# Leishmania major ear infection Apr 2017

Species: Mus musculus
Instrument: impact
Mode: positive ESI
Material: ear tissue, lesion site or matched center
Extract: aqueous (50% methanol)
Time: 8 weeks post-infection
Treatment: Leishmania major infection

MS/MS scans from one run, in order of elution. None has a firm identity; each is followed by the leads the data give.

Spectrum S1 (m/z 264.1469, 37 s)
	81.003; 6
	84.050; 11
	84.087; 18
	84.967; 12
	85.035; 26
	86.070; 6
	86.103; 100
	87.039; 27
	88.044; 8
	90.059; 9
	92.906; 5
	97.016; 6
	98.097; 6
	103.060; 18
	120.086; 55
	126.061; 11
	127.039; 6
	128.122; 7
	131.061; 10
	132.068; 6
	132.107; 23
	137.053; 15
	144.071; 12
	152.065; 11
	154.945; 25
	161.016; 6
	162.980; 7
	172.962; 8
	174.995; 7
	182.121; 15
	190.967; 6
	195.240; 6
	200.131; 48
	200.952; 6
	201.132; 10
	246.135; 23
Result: Precursor loses CH2O2 + H2O to 200.131, C5H8O4 to 132.107. No confident formula. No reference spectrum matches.

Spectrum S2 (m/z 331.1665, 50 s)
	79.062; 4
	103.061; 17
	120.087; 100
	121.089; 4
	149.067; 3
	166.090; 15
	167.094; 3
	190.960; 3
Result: Tentative composition C18H23N2O4+. Some main peaks are unassigned, so the spectrum may be mixed.

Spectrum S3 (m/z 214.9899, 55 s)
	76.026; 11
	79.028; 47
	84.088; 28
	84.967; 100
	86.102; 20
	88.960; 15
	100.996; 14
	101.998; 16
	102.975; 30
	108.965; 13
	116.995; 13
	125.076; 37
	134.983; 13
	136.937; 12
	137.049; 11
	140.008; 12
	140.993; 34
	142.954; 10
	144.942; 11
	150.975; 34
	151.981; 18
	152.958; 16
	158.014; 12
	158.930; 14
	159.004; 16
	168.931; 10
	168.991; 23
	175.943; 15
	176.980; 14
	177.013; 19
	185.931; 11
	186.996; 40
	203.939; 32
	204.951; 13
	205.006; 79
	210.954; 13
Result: Precursor loses CO to 186.996, CH2O2 + H2O to 150.975. No confident formula. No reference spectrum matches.

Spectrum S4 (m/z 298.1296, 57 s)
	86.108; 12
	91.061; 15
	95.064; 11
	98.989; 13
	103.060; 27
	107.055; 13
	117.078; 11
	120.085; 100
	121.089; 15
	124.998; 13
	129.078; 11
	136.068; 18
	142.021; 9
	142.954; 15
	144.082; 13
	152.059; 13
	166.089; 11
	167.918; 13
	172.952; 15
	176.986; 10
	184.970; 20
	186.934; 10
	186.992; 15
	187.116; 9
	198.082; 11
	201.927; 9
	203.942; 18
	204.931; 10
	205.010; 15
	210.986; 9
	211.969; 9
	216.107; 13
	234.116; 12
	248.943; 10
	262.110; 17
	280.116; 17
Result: Precursor loses 2 H2O to 262.110, CH2O2 + H2O to 234.116, C5H8O4 to 166.089. No confident formula. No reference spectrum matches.

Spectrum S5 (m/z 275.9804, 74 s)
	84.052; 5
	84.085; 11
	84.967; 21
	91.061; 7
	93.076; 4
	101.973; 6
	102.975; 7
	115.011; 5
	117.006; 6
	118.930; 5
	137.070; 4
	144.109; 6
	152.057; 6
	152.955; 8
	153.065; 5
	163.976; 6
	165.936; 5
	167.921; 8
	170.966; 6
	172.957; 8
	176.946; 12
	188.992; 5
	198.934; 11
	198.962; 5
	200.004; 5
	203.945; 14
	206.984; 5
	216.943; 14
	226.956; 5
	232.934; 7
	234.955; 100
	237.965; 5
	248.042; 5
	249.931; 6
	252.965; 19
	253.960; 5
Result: Likely inorganic or metal-containing ion. This scan alone may not settle the call.

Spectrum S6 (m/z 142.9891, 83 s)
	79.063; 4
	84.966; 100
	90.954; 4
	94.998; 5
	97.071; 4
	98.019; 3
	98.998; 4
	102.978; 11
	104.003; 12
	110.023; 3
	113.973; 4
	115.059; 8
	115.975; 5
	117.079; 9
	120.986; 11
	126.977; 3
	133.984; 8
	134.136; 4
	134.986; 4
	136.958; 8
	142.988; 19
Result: Likely inorganic or metal-containing ion.

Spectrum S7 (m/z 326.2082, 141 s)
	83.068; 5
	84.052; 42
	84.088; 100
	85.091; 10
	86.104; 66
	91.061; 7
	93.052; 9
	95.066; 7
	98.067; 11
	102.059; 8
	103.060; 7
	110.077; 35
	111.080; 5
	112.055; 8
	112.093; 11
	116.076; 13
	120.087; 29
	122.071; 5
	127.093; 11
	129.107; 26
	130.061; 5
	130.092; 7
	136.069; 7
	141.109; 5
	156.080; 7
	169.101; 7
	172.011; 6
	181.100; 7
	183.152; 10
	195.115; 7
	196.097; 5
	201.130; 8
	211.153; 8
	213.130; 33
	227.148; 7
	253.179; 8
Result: Tentative composition C16H28N3O4+. This spectrum alone may not be enough to confirm it. Some main peaks are unassigned, so the spectrum may be mixed.

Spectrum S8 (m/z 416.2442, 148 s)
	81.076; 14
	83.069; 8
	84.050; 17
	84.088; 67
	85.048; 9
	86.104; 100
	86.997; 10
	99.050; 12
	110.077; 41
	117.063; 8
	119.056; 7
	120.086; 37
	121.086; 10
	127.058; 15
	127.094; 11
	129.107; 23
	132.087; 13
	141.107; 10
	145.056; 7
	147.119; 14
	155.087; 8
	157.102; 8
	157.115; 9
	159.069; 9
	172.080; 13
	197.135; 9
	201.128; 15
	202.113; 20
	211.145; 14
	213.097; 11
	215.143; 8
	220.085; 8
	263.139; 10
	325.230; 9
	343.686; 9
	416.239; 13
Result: No confident formula. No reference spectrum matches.

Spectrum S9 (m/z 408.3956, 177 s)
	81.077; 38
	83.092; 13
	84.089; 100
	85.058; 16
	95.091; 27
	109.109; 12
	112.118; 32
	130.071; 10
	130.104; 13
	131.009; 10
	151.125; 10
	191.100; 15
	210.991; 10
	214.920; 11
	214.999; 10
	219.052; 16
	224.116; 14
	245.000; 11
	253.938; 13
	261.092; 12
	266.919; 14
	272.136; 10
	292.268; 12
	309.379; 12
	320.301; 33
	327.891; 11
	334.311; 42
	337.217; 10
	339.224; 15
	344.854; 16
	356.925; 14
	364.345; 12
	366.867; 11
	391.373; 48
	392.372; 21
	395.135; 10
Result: Precursor loses NH3 to 391.373. No confident formula. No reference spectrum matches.

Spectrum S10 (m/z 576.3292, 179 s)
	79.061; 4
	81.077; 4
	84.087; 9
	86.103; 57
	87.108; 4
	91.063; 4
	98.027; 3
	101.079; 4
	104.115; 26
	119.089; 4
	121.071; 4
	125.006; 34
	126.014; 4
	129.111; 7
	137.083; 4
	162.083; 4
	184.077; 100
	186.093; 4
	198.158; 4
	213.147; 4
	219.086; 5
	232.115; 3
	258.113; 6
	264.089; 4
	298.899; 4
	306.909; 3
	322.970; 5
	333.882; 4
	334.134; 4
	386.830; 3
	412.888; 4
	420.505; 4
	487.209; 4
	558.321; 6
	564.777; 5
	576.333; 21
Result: Tentatively the lipid PC 20:3;O (C28H50NO9P, [M+H]+).

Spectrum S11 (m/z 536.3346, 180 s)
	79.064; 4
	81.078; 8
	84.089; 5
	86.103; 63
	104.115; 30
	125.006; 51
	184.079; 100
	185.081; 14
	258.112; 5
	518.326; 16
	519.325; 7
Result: Tentative composition C26H51NO8P+. This scan alone may not settle the call. Some main peaks are unassigned, so the spectrum may be mixed.

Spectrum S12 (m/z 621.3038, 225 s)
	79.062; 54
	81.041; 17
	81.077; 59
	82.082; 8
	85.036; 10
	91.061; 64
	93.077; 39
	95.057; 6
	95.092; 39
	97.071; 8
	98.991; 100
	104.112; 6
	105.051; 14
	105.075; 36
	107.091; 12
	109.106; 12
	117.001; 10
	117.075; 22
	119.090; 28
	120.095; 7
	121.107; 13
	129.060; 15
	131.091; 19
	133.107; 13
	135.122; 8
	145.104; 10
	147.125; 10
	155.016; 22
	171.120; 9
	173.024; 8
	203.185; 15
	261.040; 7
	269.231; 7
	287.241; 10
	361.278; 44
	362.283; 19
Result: No confident formula. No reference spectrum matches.

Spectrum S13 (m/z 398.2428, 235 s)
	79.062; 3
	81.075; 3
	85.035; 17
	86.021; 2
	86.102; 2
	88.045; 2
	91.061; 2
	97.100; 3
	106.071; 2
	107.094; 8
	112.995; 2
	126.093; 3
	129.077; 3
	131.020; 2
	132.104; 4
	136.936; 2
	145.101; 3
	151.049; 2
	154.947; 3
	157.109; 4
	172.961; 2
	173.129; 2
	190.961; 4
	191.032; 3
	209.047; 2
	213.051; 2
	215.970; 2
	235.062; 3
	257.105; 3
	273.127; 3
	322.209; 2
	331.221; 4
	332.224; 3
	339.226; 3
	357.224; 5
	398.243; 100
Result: No confident formula. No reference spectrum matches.

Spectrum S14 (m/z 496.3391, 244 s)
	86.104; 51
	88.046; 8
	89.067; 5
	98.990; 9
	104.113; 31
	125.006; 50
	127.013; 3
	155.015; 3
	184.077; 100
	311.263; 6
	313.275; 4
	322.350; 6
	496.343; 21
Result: The ion is C24H51NO7P+. Some main peaks are unassigned, so the spectrum may be mixed.

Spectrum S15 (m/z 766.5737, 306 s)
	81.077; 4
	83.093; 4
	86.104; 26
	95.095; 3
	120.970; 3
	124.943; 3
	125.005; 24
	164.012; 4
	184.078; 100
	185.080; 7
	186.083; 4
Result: No confident formula. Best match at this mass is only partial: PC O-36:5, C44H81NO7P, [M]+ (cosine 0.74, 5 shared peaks).

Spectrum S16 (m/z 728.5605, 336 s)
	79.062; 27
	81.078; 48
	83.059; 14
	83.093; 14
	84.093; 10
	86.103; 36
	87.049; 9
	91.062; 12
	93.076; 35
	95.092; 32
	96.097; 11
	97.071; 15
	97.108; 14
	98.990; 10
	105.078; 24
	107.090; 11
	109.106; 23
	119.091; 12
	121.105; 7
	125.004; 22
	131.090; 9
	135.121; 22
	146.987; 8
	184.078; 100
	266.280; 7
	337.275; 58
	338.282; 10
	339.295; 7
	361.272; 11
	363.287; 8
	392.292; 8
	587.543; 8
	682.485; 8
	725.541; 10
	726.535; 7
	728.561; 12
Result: Tentative composition C41H79NO7P+.

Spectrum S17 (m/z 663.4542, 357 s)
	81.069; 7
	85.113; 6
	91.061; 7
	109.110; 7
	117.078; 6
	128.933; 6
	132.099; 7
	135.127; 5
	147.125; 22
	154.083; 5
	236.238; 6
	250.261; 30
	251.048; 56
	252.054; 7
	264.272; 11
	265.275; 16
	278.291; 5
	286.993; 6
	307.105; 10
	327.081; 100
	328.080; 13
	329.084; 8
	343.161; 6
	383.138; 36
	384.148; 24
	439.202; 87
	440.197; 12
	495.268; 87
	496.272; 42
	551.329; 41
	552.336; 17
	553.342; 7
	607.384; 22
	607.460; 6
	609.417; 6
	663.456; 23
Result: Likely formula C42H63O4P ([M+H]+, ion C42H64O4P+). Class: Organic phosphoric acids and derivatives.
Peak formulas, by exact mass: 81.069 C6H9+; 439.202 C26H32O4P+; 495.268 C30H40O4P+; 551.329 C34H48O4P+; 663.456 C42H64O4P+ (precursor)
Ranked candidates for C42H63O4P [M+H]+: Tris(2,4-di-tert-butylphenyl)phosphate, CC(C)(C)c1ccc(OP(=O)(Oc2ccc(C(C)(C)C)cc2C(C)(C)C)Oc2ccc(C(C)(C)C)cc2C(C)(C)C)c(C(C)(C)C)c1 (0.08); tris[4-(2-methylheptan-2-yl)phenyl] phosphate, CCCCCC(C)(C)c1ccc(OP(=O)(Oc2ccc(C(C)(C)CCCCC)cc2)Oc2ccc(C(C)(C)CCCCC)cc2)cc1 (0.05); tris(2,6-ditert-butylphenyl) phosphate, CC(C)(C)c1cccc(C(C)(C)C)c1OP(=O)(Oc1c(C(C)(C)C)cccc1C(C)(C)C)Oc1c(C(C)(C)C)cccc1C(C)(C)C (0.03); something else (0.84)

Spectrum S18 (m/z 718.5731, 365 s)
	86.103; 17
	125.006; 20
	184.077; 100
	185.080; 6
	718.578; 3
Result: Likely formula C40H80NO7P ([M+H]+, ion C40H81NO7P+). Class: Glycerophospholipids. This scan alone may not settle the call.
Peak formulas, by exact mass: 184.077 C12H10NO+; 718.578 C40H81NO7P+ (precursor)
